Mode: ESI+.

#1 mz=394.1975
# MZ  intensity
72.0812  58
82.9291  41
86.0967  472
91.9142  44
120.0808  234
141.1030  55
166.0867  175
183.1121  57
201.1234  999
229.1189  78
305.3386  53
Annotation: [M+H]+ of C19H27N3O6; a weak lead is Asp-Ile-Phe, CCC(C)C(NC(=O)C(N)CC(=O)O)C(=O)NC(Cc1ccccc1)C(=O)O or something close to it. Class: Polypeptides. Estimated probability 0.52. RT 3.1 min.
Ranked candidates for C19H27N3O6 [M+H]+: Asp-Ile-Phe, CCC(C)C(NC(=O)C(N)CC(=O)O)C(=O)NC(Cc1ccccc1)C(=O)O 0.52; Asp-Leu-Phe, CC(C)CC(NC(=O)C(N)CC(=O)O)C(=O)NC(Cc1ccccc1)C(=O)O 0.07; not listed 0.41
Peak assignments: m/z 72.0812 C4H10N+; m/z 86.0967 C5H12N+; m/z 120.0808 C8H10N+; m/z 141.1030 C7H13N2O+; m/z 166.0867 C9H12NO2+; m/z 183.1121 C9H15N2O2+; m/z 201.1234 C9H17N2O3+; m/z 229.1189 C10H17N2O4+

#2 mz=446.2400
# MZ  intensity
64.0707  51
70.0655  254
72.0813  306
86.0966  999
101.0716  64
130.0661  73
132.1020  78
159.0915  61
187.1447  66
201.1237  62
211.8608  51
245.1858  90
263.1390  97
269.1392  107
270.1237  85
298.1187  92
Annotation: Small ions: 159.0915 C10H11N2+, 132.1020 C6H14NO2+, 86.0966 C5H12N+, 72.0813 C4H10N+, 70.0655 C4H8N+. Commonly read as 86.0966 (leucine or isoleucine immonium), 70.0655 (proline immonium), though other structures fit. Ranked ion formulas (unconfirmed): C22H32N5O5+ (83% of fragment height). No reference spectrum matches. RT 3.1 min.

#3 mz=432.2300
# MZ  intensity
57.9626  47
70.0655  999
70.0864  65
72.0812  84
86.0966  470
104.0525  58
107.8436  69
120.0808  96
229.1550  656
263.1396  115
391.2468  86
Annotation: Small ions: 120.0808 C8H10N+, 86.0966 C5H12N+, 72.0812 C4H10N+, 70.0655 C4H8N+. Commonly read as 86.0966 (leucine or isoleucine immonium), 70.0655 (proline immonium), though other structures fit. No formula scored well. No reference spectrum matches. RT 3.2 min.

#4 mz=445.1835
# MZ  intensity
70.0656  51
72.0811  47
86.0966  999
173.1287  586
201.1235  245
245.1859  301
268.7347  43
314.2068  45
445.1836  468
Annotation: Small ions: 173.1287 C8H17N2O2+, 86.0966 C5H12N+, 70.0656 C4H8N+. Commonly read as 86.0966 (leucine or isoleucine immonium), though other structures fit. No formula scored well. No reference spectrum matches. RT 3.3 min.

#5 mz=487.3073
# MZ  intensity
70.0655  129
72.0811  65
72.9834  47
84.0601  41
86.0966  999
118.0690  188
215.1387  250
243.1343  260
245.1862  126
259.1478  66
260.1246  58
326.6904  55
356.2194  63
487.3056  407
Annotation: Small ions: 86.0966 C5H12N+, 72.0811 C4H10N+, 70.0655 C4H8N+. Commonly read as 86.0966 (leucine or isoleucine immonium), though other structures fit. No formula scored well. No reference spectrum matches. RT 3.3 min.

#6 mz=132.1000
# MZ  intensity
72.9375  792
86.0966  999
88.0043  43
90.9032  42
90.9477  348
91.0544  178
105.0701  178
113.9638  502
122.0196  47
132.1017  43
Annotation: C6H14NO2+; most likely C6H13NO2 as [M+H]+. No structure assigned. Much of the strong signal is not assigned to this ion. RT 3.4 min.

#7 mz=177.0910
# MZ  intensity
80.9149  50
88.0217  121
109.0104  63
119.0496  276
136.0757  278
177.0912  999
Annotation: Best ion formula, uncertain: C11H13O2+. RT 3.4 min.

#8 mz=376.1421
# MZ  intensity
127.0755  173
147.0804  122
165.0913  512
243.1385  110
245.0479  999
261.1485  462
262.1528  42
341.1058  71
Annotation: [M+NH4]+ of C16H22O7S; best candidate, uncertain: Cc1c(C)c2c(c(C)c1OS(=O)(=O)O)CCC(C)(CCC(=O)O)O2. Estimated probability 0.54. RT 3.7 min.
Ranked candidates for C16H22O7S [M+NH4]+: Cc1c(C)c2c(c(C)c1OS(=O)(=O)O)CCC(C)(CCC(=O)O)O2 0.54; Cc1c(C)c(OS(=O)(=O)O)c(C)c(CCC2(C)CCC(=O)O2)c1O 0.14; not listed 0.32
Peak assignments: m/z 127.0755 C7H11O2+; m/z 147.0804 C10H11O+; m/z 165.0913 C10H13O2+; m/z 245.0479 C10H13O5S+; m/z 341.1058 C16H21O6S+ loss of H2O + NH3

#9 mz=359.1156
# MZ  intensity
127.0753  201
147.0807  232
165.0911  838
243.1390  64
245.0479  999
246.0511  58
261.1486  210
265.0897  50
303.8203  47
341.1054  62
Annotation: [M+H]+ of C16H22O7S; best candidate, uncertain: Cc1c(C)c2c(c(C)c1OS(=O)(=O)O)CCC(C)(CCC(=O)O)O2. Estimated probability 0.61. RT 3.7 min.
Ranked candidates for C16H22O7S [M+H]+: Cc1c(C)c2c(c(C)c1OS(=O)(=O)O)CCC(C)(CCC(=O)O)O2 0.61; Cc1c(C)c(OS(=O)(=O)O)c(C)c(CCC2(C)CCC(=O)O2)c1O 0.08; not listed 0.31
Peak assignments: m/z 127.0753 C7H11O2+; m/z 147.0807 C10H11O+; m/z 165.0911 C10H13O2+; m/z 245.0479 C10H13O5S+; m/z 261.1486 C16H21O3+ loss of H2O4S; m/z 265.0897 C14H17O3S+ loss of C2H6O4; m/z 341.1054 C16H21O6S+ loss of H2O

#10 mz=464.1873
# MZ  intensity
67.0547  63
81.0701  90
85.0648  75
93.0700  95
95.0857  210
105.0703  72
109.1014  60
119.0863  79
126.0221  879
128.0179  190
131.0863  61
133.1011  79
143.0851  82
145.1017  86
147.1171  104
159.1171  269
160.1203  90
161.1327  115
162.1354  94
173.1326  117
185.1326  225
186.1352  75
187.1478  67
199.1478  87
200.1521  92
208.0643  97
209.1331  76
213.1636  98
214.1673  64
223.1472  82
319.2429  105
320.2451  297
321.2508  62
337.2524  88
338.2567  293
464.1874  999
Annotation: Small ions: 173.1326 C13H17+, 161.1327 C12H17+, 159.1171 C12H15+, 147.1171 C11H15+, 145.1017 C11H13+, 143.0851 C11H11+, 133.1011 C10H13+, 109.1014 C8H13+, 105.0703 C8H9+, 95.0857 C7H11+, 93.0700 C7H9+, 85.0648 C5H9O+, 81.0701 C6H9+, 67.0547 C5H7+. No formula scored well. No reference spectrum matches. RT 3.8 min.

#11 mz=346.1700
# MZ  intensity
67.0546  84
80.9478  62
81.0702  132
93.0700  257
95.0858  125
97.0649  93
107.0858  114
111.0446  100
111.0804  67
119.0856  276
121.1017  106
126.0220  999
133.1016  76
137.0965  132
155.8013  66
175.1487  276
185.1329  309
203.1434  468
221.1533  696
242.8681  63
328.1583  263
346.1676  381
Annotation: C16H28NO5S+; most likely C16H27NO5S as [M+H]+. No structure assigned. Estimated probability 0.71. RT 3.9 min.
Peak assignments: m/z 67.0546 C5H7+; m/z 81.0702 C6H9+; m/z 93.0700 C7H9+; m/z 95.0858 C7H11+; m/z 97.0649 C6H9O+; m/z 107.0858 C8H11+; m/z 111.0446 C6H7O2+; m/z 111.0804 C7H11O+; m/z 119.0856 C9H11+; m/z 121.1017 C9H13+; m/z 126.0220 C2H8NO3S+; m/z 133.1016 C10H13+; m/z 137.0965 C9H13O+; m/z 175.1487 C13H19+; m/z 185.1329 C14H17+; m/z 203.1434 C14H19O+; m/z 221.1533 C14H21O2+; m/z 328.1583 C16H26NO4S+ loss of H2O; m/z 346.1676 C16H28NO5S+ (precursor)

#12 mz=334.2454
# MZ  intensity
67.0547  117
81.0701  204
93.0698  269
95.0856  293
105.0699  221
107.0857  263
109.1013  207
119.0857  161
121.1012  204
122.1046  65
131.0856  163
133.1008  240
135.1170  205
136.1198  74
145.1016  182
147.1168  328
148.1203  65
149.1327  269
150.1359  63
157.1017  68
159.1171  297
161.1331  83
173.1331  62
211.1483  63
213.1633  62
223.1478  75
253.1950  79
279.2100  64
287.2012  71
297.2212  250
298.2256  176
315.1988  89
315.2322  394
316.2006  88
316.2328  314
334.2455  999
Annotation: The ion is C21H33O3+. The selected precursor is its M+1 isotope peak. Estimated probability 0.98. RT 4.0 min.

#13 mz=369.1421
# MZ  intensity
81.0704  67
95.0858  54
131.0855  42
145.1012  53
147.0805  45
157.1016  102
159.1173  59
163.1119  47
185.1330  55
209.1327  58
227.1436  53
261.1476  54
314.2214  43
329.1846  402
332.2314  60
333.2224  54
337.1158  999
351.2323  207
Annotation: Precursor loses CH4O to 337.1158. Small ions: 159.1173 C12H15+, 157.1016 C12H13+, 145.1012 C11H13+, 95.0858 C7H11+, 81.0704 C6H9+. No formula scored well. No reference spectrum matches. RT 4.1 min.

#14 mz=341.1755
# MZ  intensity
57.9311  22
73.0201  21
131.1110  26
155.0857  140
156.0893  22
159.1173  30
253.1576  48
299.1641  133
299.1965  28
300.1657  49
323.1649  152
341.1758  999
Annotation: Precursor loses H2O to 323.1649. Small ions: 159.1173 C12H15+, 155.0857 C12H11+. No formula scored well. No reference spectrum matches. RT 4.6 min.

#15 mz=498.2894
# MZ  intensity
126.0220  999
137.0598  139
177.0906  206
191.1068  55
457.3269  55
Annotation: Ranked ion formulas (unconfirmed): C26H44NO6S+ (75% of fragment height). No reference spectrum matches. RT 5.7 min.

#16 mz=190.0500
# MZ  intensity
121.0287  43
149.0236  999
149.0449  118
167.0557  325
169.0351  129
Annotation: Best ion formula, uncertain: C10H8NO3+. Estimated probability 0.66. RT 6.8 min.
Peak assignments: m/z 121.0287 C7H5O2+ loss of C3H3NO; m/z 149.0236 C8H5O3+ loss of C2H3N

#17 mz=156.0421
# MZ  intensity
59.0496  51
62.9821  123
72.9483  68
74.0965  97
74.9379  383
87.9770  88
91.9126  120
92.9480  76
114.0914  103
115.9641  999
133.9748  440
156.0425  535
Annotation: Likely inorganic or metal-containing ion. Estimated probability 0.80. RT 9.9 min.

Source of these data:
Source: Rattus norvegicus
MS platform: Q Exactive
Preparation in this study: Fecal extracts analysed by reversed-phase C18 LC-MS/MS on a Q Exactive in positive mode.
Setting: chronic disruption of rhythms
Treatment: prebiotic diet
Material: feces
Study: ONR Primary - Rat - fecal
